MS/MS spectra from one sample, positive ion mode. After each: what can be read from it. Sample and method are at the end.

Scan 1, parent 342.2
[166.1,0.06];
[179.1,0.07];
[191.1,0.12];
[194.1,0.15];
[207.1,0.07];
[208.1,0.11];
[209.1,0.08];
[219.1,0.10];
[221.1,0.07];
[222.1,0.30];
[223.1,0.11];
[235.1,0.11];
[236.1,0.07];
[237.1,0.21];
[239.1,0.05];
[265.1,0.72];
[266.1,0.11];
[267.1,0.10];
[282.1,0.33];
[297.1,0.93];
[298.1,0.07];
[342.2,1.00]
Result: The ion is C20H24NO4+. Confidence 1.00. Retention time: 2.1 min.
Candidates for C20H23NO4 [M+H]+, with the chance of each: Magnoflorine, COc1cc2c3c(c1[O-])-c1c(ccc(OC)c1O)CC3[N+](C)(C)CC2, p=0.30; something else, p=0.70

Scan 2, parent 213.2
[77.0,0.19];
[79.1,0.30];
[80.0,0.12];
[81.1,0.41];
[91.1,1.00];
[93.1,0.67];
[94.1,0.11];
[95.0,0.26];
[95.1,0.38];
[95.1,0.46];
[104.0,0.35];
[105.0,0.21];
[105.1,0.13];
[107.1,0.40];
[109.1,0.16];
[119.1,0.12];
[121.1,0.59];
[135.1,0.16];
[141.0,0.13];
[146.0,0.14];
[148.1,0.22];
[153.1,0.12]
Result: Ion formula probably C13H25O2+. Confidence 0.84. Retention time: 2.3 min.
Candidates for C13H24O2 [M+H]+, with the chance of each: 10-Undecen-1-yl acetate, C=CCCCCCCCCCOC(C)=O, p=0.30; 8-hydroxy-2,10-dimethylundec-4-en-6-one, CC(C)CC=CC(=O)CC(O)CC(C)C, p=0.03; something else, p=0.67

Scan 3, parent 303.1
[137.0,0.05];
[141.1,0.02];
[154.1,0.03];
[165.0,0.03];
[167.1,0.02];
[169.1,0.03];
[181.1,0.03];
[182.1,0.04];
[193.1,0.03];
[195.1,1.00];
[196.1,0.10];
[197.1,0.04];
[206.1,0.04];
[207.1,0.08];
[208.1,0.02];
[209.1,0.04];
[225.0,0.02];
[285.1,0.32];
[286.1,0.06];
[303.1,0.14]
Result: Tentatively Aspergillspin B, OCC(O)C(O)CC(O)c1nccc2c1[nH]c1ccccc12 (C16H18N2O4, [M+H]+). Confidence 0.60. Retention time: 2.0 min.
Candidates for C16H18N2O4 [M+H]+, with the chance of each: Aspergillspin B, OCC(O)C(O)CC(O)c1nccc2c1[nH]c1ccccc12, p=0.60; something else, p=0.40

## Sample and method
MS platform: Maxis II HD Bruker q-TOF
Preparation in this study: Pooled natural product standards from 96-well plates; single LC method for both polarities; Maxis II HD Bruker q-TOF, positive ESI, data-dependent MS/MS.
Run type: standard
Data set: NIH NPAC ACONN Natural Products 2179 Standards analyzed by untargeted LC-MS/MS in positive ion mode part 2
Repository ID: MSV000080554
